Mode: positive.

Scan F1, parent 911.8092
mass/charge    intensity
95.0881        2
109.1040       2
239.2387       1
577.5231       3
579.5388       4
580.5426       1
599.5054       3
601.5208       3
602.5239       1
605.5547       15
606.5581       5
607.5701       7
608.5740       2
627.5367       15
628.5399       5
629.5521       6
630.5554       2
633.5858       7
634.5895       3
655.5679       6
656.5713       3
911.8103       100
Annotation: C57H108NaO6+; most likely C57H108O6 as [M+Na]+. No structure assigned. Class: Glycerolipids. (p = 0.86). tR 1748 s.
Peaks: 239.2387: C16H31O+; 577.5231: C37H69O4+; 579.5388: C37H71O4+; 599.5054: C37H68NaO4+; 605.5547: C39H73O4+; 607.5701: C39H75O4+; 627.5367: C39H72NaO4+; 633.5858: C41H77O4+; 655.5679: C41H76NaO4+; 911.8103: precursor

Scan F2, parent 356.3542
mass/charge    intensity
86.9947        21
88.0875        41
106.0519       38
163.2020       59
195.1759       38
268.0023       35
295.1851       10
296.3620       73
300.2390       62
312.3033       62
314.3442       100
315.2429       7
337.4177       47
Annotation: Composition C22H46NO2+; not identified further. tR 1750 s.

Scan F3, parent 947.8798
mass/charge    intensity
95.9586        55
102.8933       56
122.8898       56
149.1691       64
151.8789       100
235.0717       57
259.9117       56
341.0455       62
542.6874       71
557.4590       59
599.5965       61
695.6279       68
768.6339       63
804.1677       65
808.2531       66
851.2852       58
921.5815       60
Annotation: Ion formula probably C59H115N2O6+. This ion alone may not settle the call. tR 1751 s.

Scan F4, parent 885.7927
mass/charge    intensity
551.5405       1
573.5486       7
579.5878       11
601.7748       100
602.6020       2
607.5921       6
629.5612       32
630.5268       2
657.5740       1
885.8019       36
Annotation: Composition C55H106NaO6+; not identified further. A better scan would help confirm this. tR 1752 s.

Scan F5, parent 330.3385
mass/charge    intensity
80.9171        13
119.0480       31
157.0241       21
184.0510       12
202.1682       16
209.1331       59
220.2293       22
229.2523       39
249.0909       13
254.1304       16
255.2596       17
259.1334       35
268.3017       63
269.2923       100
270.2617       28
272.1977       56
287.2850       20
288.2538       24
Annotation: Composition C20H44NO2+; not identified further. Much of the strong signal is not assigned to this ion. tR 1754 s.

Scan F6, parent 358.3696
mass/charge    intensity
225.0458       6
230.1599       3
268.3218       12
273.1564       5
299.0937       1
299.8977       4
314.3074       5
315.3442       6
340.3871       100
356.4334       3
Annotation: Composition C22H48NO2+; not identified further. tR 1759 s.

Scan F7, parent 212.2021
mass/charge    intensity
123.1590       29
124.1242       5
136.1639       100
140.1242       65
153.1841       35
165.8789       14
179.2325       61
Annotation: Ion formula probably C13H26NO+. Much of the strong signal is not assigned to this ion. tR 1764 s.

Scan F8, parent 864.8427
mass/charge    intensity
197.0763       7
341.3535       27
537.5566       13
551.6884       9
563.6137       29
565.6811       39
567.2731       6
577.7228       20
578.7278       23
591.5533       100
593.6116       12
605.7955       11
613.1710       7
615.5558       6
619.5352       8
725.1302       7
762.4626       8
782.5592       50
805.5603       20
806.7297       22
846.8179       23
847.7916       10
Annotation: Ion formula probably C55H110NO5+. tR 1766 s.

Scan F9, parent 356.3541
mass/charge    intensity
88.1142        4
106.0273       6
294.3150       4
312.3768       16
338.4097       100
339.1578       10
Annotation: Composition C22H46NO2+; not identified further. Much of the strong signal is not assigned to this ion. tR 1768 s.

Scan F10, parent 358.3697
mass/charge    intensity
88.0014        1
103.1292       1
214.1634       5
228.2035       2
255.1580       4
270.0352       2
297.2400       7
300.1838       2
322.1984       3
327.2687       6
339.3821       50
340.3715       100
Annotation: Ion formula probably C22H48NO2+. tR 1768 s.

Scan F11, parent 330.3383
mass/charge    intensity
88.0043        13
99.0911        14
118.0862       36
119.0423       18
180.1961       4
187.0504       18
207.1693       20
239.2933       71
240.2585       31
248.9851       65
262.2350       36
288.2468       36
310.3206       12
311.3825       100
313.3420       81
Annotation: Ion formula probably C20H44NO2+. Much of the strong signal is not assigned to this ion. tR 1772 s.

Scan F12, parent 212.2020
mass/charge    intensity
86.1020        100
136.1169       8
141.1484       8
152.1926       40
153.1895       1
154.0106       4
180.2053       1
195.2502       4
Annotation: Ion formula probably C13H26NO+. A better scan would help confirm this. Much of the strong signal is not assigned to this ion. tR 1773 s.

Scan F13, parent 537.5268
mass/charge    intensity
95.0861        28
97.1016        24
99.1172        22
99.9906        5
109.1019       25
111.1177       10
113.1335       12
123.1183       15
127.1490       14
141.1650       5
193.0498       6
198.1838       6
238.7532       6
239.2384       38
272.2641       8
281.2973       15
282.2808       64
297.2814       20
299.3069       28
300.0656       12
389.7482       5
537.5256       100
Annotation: Fragments with one fitting formula: 141.1650 C10H21+, 127.1490 C9H19+, 113.1335 C8H17+, 111.1177 C8H15+, 109.1019 C8H13+, 99.1172 C7H15+, 97.1016 C7H13+, 95.0861 C7H11+. No formula scored well. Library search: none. tR 1773 s.

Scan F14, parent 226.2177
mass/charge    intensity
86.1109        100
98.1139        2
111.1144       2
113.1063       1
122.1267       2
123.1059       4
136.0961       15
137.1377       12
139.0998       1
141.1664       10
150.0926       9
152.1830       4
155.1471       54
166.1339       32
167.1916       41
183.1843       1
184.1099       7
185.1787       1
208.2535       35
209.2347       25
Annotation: Ion formula probably C14H28NO+. A better scan would help confirm this. Much of the strong signal is not assigned to this ion. tR 1776 s.

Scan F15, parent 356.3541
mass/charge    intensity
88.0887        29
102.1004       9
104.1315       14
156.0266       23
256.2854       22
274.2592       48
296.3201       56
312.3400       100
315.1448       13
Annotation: Composition C22H46NO2+; not identified further. tR 1777 s.

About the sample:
Organism: Homo sapiens
MS platform: LTQ Orbitrap Velos
Preparation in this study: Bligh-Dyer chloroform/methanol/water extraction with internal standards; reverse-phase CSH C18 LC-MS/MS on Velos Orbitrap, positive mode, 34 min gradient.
This injection: material: cells; treatment: viral protein M plasmid; time: 48 h; strain: HEK293T
Dataset: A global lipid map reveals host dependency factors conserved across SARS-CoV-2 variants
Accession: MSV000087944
